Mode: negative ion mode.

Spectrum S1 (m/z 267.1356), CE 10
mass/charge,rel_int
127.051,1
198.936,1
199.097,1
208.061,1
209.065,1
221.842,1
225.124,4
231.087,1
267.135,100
Likely CC(=O)NC(CCCCNCc1ccco1)C(=O)O or a close isomer (C13H20N2O4, [M-H]-).
Ranked candidates for C13H20N2O4 [M-H]-: CC(=O)NC(CCCCNCc1ccco1)C(=O)O: 0.48; something else: 0.52
Assigned peaks: 127.051 C5H7N2O2-; 199.097 C10H15O4-; 208.061 C10H10NO4-; 225.124 C11H17N2O3-; 267.135 C13H19N2O4- precursor

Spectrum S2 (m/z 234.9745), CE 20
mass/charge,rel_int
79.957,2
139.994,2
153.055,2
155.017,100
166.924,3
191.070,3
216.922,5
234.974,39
Tentative composition C7H7O5S2-.
Assigned peaks: 155.017 C7H7O2S-; 234.974 C7H7O5S2- precursor

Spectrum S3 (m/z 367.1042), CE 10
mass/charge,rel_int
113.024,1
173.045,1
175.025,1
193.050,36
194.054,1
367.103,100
[M-H]- of C17H20O9; a weak lead is 3-O-Feruloylquinic acid, COc1cc(C=CC(=O)OC2CC(O)(C(=O)O)CC(O)C2O)ccc1O or something close to it.
Ranked candidates for C17H20O9 [M-H]-: 3-O-Feruloylquinic acid, COc1cc(C=CC(=O)OC2CC(O)(C(=O)O)CC(O)C2O)ccc1O: 0.32; COc1ccc(C=CC(=O)OC2CC(O)(C(=O)O)CC(O)C2O)cc1O: 0.11; something else: 0.57
Assigned peaks: 193.050 C10H9O4-; 367.103 C17H19O9- precursor

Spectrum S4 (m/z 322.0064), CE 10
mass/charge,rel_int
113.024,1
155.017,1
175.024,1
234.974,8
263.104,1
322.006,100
Ion C10H12NO7S2-, likely [M-H]- of C10H13NO7S2; structure open. This scan alone may not settle the call.
Assigned peaks: 113.024 C5H5O3-; 155.017 C7H7O2S-; 234.974 C7H7O5S2-; 322.006 C10H12NO7S2- precursor

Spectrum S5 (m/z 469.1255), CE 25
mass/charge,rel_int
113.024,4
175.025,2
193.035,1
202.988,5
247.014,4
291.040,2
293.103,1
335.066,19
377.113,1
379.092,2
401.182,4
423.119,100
Ranked ion formulas (unconfirmed): C16H26N2O12P- (score 0.18, explains 93%); C15H25N4O11S- (score 0.15, explains 93%). Losses from the precursor: CH2O2 to 423.119.

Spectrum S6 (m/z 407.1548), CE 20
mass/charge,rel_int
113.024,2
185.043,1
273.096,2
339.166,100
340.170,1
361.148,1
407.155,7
Ranked ion formulas (unconfirmed): C22H23N4O2S- (score 0.19, explains 100%).

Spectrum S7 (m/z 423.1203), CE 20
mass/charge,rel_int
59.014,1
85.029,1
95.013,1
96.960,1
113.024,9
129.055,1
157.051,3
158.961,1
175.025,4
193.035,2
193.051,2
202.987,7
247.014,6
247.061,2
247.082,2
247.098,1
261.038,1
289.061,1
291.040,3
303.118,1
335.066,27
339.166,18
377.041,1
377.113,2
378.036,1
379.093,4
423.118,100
Low-mass fragments fit 113.024 C5H5O3-, 85.029 C4H5O2-. Possible markers: 113.024 (hexuronic acid or hexose fragment).

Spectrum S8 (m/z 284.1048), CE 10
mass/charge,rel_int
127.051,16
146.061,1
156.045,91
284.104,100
[M-H]- of C15H15N3O3; best candidate, uncertain: N-(2,6-dioxopiperidin-3-yl)-2-(1H-indol-3-yl)acetamide, O=C1CCC(NC(=O)Cc2c[nH]c3ccccc23)C(=O)N1.
Ranked candidates for C15H15N3O3 [M-H]-: N-(2,6-dioxopiperidin-3-yl)-2-(1H-indol-3-yl)acetamide, O=C1CCC(NC(=O)Cc2c[nH]c3ccccc23)C(=O)N1: 0.54; something else: 0.46
Assigned peaks: 127.051 C5H7N2O2-; 156.045 C10H6NO-; 284.104 C15H14N3O3- precursor

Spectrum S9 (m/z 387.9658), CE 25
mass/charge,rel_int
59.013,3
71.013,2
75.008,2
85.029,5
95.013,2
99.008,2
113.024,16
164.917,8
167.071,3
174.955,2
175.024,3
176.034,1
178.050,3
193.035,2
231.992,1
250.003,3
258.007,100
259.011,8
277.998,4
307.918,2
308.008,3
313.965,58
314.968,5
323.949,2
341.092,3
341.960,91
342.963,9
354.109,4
Losses from the precursor: CH2O2 to 341.960, C2H2O3 to 313.965.

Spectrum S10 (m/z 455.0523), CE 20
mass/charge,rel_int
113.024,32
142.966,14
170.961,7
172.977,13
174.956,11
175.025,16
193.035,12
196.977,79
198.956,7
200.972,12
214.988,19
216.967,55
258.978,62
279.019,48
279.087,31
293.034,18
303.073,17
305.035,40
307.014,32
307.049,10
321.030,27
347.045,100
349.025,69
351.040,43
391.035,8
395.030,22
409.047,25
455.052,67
Ranked ion formulas (unconfirmed): C15H19O14S- (score 0.57, explains 100%). If C15H19O14S-: assigned ions: 409.047 C14H17O12S-, 395.030 C13H15O12S-, 391.035 C14H15O11S-, 351.040 C12H15O10S-, 349.025 C12H13O10S-, 307.049 C11H15O8S-, 303.073 C12H15O9-, 279.087 C14H15O6-, 258.978 C5H7O10S-, 216.967 C3H5O9S-, 214.988 C4H7O8S-, 200.972 C3H5O8S-, 198.956 C3H3O8S-, 196.977 C4H5O7S-, 193.035 C6H9O7-, 175.025 C6H7O6-, 174.956 CH3O8S-, 172.977 C2H5O7S-, 170.961 C2H3O7S-, 142.966 CH3O6S-, 113.024 C5H5O3-. Losses from the precursor: CH2O2 to 409.047, C2H4O2 to 395.030, C6H8O6 to 279.019.

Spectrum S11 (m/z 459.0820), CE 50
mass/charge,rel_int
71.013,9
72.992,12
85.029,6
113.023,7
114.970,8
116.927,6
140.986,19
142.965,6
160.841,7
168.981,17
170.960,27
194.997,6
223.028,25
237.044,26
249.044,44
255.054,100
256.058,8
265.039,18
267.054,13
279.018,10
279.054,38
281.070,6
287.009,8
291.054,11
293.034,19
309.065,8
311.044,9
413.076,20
Ranked ion formulas (unconfirmed): C15H23O14S- (score 0.12, explains 97%). Losses from the precursor: CH2O2 to 413.076. Low-mass fragments fit 72.992 C2HO3-, 71.013 C3H3O2-.

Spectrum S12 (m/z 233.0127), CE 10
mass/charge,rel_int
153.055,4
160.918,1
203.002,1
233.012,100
Ion C8H9O6S-, likely [M-H]- of C8H10O6S; structure open. Likely class: Organic sulfuric acids and derivatives.
Ranked candidates for C8H10O6S [M-H]-: Hydroxytyrosol 3'-sulfate, O=S(=O)(O)Oc1cc(CCO)ccc1O: 0.09; Hydroxy Tyrosol 4-Sulfate, O=S(=O)(O)Oc1ccc(CCO)cc1O: 0.05; 2-(3,5-Dihydroxyphenyl)ethanol sulfate, O=S(=O)(O)Oc1cc(O)cc(CCO)c1: 0.03; something else: 0.83
Assigned peaks: 153.055 C8H9O3-; 203.002 C7H7O5S-; 233.012 C8H9O6S- precursor

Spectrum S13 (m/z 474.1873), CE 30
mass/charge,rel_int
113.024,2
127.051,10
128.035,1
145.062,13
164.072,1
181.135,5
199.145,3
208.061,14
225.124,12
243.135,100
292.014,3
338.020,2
No confident match or formula.

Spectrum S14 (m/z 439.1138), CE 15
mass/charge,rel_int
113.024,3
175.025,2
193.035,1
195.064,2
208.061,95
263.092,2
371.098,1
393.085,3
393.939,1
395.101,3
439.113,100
Ranked ion formulas (unconfirmed): C15H24N2O11P- (score 0.15, explains 95%).

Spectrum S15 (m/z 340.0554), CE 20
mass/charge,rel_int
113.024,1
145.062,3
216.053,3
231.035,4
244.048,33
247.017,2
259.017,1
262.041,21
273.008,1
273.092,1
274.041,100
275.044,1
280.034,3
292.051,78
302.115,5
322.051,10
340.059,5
Losses from the precursor: CH4S to 292.051.

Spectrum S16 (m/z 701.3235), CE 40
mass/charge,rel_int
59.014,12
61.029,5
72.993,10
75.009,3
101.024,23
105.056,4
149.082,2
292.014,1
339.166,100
Ranked ion formulas (unconfirmed): C37H49O13- (score 0.13, explains 97%). Low-mass fragments fit 101.024 C4H5O3-, 72.993 C2HO3-, 61.029 C2H5O2-, 59.014 C2H3O2-.

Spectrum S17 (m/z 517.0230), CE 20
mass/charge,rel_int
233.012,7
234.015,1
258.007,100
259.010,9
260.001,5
Possibly a dimer of the ion at 258.007. Ranked ion formulas (unconfirmed): C18H17N2O12S2- (score 0.26, explains 100%).

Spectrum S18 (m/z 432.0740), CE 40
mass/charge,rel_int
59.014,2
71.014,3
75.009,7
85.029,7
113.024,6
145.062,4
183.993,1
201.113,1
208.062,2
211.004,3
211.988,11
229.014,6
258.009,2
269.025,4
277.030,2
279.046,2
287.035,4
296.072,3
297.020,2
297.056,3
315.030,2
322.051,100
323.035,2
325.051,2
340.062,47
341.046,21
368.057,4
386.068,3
Ranked ion formulas (unconfirmed): C23H14NO8- (score 0.64, explains 91%); C15H18N3O10S- (score 0.29, explains 100%). If C23H14NO8-: fragment formulas: 113.024 C5H5O3-, 75.009 C2H3O3-.

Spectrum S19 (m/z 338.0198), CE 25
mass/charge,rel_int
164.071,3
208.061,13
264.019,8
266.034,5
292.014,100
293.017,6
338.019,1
Losses from the precursor: CH2O2 to 292.014.

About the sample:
Species named by the depositors: Homo sapiens
Dataset: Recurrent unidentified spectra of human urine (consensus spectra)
